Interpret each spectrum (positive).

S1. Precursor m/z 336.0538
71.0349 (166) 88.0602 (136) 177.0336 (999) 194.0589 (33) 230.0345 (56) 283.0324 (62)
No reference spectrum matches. No formula scored well. It comes off at 21 s.

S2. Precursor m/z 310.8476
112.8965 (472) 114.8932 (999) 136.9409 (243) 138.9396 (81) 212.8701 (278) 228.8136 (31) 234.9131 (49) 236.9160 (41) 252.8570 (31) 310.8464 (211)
Reads as inorganic or metal-containing ion. It comes off at 24 s.

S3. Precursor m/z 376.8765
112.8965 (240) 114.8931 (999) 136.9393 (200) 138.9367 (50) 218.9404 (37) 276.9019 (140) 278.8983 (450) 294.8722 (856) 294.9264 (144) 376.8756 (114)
Reads as inorganic or metal-containing ion. It comes off at 24 s.

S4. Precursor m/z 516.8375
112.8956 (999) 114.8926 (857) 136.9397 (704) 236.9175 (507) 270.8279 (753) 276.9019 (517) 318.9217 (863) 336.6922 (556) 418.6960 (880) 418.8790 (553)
Reads as inorganic or metal-containing ion. It comes off at 24 s.

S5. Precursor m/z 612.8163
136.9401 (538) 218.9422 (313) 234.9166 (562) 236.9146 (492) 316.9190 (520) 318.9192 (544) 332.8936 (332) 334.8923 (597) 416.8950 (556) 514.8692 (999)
Reads as inorganic or metal-containing ion. It comes off at 25 s.

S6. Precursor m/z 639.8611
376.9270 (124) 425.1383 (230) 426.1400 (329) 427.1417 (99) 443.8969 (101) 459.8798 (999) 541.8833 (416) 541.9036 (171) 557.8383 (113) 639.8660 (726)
Reads as inorganic or metal-containing ion. It comes off at 30 s.

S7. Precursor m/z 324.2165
79.0548 (77)[C6H7+] 98.9781 (86) 149.0238 (999)[C8H5O3+ (loss of C10H25NO)] 161.1326 (73)[C12H17+ (loss of C6H13NO4)] 205.0849 (207) 223.0953 (129) 279.1579 (331)[C16H23O4+ (loss of C2H7N)] 289.2220 (245) 307.2278 (557) 324.2162 (913)[precursor]
Tentatively Dipentyl phthalate, CCCCCOC(=O)c1ccccc1C(=O)OCCCCC or a related isomer (C18H26O4, [M+NH4]+). This scan alone may not settle the call. It comes off at 73 s.
Chance of each structure: Dipentyl phthalate, CCCCCOC(=O)c1ccccc1C(=O)OCCCCC as [M+NH4]+: 36%; CCCCCC(O)C=CCN(C)CC(O)c1ccc(O)c(O)c1 as [M+H]+: 7%; none of these: 57%

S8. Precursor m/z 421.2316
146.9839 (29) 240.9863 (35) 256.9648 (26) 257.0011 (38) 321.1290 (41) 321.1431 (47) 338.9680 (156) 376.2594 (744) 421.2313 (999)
Ion formula C18H39NaO7P+; adduct and structure open. It comes off at 75 s.

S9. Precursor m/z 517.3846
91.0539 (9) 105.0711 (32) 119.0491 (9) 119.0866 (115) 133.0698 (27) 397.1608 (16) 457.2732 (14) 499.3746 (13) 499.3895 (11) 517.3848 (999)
Ion formula C30H54NaO5+; adduct and structure open. Another ion of the same compound would help confirm this. It comes off at 116 s.

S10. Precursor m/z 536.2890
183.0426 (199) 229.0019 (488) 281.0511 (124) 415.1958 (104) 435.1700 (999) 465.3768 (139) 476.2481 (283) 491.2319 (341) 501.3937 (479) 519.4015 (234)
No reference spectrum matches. No formula scored well. Losses from the precursor: C2H7N to 491.2319. It comes off at 122 s.

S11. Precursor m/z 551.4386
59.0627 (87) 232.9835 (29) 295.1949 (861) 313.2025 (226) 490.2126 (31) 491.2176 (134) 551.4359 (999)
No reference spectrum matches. Formula candidates: C32H59N2O5+, score 0.62. Top candidate: [M+H]+ of C32H58N2O5. It comes off at 142 s.

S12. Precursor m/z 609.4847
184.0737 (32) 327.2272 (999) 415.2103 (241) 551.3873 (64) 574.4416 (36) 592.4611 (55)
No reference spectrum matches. Formula candidates: C32H69N2O6S+, score 0.36. It comes off at 155 s.

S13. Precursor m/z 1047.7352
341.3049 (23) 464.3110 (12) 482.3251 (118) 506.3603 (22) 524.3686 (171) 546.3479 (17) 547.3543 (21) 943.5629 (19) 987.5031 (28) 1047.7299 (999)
Ion formula C52H109N2O14P2+; adduct and structure open. It comes off at 156 s.

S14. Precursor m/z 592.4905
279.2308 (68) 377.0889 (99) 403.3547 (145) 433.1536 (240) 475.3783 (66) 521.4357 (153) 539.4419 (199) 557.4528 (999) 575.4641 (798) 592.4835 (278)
Tentative composition C36H66NO5+. This scan alone may not settle the call. It comes off at 181 s.

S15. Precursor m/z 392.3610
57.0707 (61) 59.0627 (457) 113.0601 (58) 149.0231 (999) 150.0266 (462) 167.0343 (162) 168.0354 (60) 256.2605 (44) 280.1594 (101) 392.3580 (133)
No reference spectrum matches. No formula scored well. Fragments with one fitting formula: 113.0601 C6H9O2+, 57.0707 C4H9+. It comes off at 214 s.

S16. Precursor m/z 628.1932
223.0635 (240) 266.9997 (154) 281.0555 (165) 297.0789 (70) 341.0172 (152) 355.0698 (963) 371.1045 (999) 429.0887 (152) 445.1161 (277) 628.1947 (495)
Reads as siloxane background ion. It comes off at 243 s.

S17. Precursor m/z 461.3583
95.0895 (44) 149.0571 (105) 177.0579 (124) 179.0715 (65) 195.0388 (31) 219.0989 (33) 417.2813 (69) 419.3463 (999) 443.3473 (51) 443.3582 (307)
Tentative composition C29H49O4+. This scan alone may not settle the call. Much of the strong signal is not assigned to this ion. It comes off at 276 s.

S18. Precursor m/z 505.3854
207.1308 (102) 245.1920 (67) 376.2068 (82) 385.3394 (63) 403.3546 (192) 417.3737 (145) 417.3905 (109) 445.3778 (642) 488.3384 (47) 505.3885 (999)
Tentative composition C31H53O5+. This scan alone may not settle the call. It comes off at 302 s.

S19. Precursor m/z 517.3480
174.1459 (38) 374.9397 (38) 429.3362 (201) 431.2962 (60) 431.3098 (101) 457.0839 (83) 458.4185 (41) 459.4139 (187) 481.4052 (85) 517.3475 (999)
Tentative composition C29H50NaO6+. Another ion of the same compound would help confirm this. It comes off at 315 s.

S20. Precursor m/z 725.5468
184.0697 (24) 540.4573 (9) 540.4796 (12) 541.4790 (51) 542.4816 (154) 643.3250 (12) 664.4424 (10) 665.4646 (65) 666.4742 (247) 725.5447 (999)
Tentative composition C39H77N2NaO6P+. The selected precursor is its M+2 isotope peak. It comes off at 328 s.

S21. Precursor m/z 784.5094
124.9998 (44)[C2H6O4P+] 184.0728 (999)[C5H15NO4P+] 185.0759 (474) 186.0772 (203) 782.0520 (77)
Tentatively the lipid PC 34:5;O2 (C42H74NO10P, [M+H]+). It comes off at 382 s.

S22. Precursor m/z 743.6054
184.0732 (262)[C5H15NO4P+] 601.5175 (75) 602.5209 (999)
Lipid SM 37:2;O2 (C42H83N2O6P, [M+H]+); chains and positions are not fixed. This scan alone may not settle the call. It comes off at 394 s.

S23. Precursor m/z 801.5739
184.0737 (175)[C9H12O4+•] 742.5738 (82) 743.5752 (999)[C46H80O5P+ (loss of C2H2O2)]
Tentative composition C48H82O7P+. Another ion of the same compound would help confirm this. It comes off at 405 s.

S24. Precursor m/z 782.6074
184.0731 (999)[C5H15NO4P+] 599.4972 (81) 723.4903 (117) 760.5799 (411) 761.5812 (362)
Tentative composition C45H85NO7P+. It comes off at 422 s.

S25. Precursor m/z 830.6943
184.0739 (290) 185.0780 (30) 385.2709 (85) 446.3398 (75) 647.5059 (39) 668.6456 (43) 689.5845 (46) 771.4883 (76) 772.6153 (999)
Tentative composition C48H97NO7P+. It comes off at 466 s.

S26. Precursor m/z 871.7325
184.0734 (155)[C9H12O4+•] 813.6819 (999)[C48H93O9+ (loss of C2H6N2)] 871.7329 (121)[precursor]
Tentative composition C50H99N2O9+. Another ion of the same compound would help confirm this. It comes off at 490 s.

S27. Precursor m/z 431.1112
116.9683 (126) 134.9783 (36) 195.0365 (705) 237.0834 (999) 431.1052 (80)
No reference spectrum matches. Formula candidates: C21H18F3N4OS+, score 0.22. It comes off at 529 s.

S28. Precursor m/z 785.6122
59.0622 (48) 184.0738 (999)[C5H15NO4P+] 185.0764 (87) 433.3532 (51) 634.6285 (48) 672.6328 (46) 725.5521 (97)[C42H78O7P+ (loss of C2H8N2)] 726.5673 (58) 750.6241 (259) 750.6576 (41)
Tentatively the lipid SM 39:3;O3 (C44H85N2O7P, [M+H]+). It comes off at 538 s.

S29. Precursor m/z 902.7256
59.0626 (58) 184.0736 (41) 195.0358 (251) 253.0894 (999)[C19H11N+•] 603.5223 (30) 708.6953 (93) 843.6126 (91) 844.6674 (36)
Tentative composition C58H96NO6+. This scan alone may not settle the call. It comes off at 540 s.

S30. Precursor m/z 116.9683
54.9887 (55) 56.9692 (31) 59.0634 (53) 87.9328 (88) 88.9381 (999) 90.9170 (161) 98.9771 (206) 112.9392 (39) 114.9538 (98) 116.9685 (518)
Reads as inorganic or metal-containing ion. It comes off at 595 s.

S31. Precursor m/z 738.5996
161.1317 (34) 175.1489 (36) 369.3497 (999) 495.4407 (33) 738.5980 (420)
Ion formula C47H80NO5+; adduct and structure open. This scan alone may not settle the call. It comes off at 600 s.

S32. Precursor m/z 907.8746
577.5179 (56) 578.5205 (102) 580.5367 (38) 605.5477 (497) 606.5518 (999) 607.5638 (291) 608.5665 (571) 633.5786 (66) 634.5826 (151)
Tentative composition C57H115N2O5+. Another ion of the same compound would help confirm this. It comes off at 666 s.

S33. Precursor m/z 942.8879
369.3494 (50) 577.5134 (33) 599.5005 (106) 643.6010 (454)[C43H79O3+] 645.6181 (999)[C43H81O3+] 647.6324 (118)[C43H83O3+] 669.6125 (157) 671.6041 (36) 671.6456 (31) 925.8595 (301)[C61H113O5+ (loss of NH3)]
Tentative composition C61H116NO5+. It comes off at 680 s.

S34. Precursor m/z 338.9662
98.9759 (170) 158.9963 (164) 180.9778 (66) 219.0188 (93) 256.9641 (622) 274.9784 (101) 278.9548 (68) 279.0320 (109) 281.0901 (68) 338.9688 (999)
Reads as inorganic or metal-containing ion. It comes off at 1010 s.

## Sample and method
Organism or sample type: Homo sapiens
Study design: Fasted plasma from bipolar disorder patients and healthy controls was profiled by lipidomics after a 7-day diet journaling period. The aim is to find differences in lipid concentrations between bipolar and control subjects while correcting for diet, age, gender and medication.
Method: positive mode QTOF
Clinical group: healthy control
Material: fasted plasma
Dataset: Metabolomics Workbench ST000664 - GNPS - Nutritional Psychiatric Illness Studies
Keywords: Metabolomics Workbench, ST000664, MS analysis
